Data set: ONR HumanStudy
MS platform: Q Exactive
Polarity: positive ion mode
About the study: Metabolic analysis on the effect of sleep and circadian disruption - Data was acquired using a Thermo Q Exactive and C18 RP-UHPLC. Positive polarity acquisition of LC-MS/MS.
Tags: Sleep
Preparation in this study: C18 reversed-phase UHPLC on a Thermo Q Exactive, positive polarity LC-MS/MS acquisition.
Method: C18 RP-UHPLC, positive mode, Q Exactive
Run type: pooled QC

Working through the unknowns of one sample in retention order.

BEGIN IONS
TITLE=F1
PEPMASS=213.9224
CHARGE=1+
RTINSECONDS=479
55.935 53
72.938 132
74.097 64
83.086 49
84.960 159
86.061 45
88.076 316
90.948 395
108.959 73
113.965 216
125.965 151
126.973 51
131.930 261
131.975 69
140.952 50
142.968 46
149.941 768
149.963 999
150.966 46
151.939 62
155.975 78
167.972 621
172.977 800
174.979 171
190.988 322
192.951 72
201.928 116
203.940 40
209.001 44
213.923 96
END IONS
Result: Reads as inorganic or metal-containing ion. (p = 0.80)

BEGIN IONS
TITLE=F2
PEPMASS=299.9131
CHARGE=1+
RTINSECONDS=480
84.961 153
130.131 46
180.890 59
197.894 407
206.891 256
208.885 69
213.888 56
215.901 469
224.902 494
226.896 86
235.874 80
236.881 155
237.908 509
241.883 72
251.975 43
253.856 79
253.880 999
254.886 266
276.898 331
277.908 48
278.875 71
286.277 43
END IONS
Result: Reads as inorganic or metal-containing ion. (p = 0.80)

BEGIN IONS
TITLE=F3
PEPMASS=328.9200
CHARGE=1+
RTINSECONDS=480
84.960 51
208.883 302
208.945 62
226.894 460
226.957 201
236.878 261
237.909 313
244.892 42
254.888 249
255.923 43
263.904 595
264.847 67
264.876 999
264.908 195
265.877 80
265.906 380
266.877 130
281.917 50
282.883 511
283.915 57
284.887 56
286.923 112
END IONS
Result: Reads as inorganic or metal-containing ion. (p = 0.80)
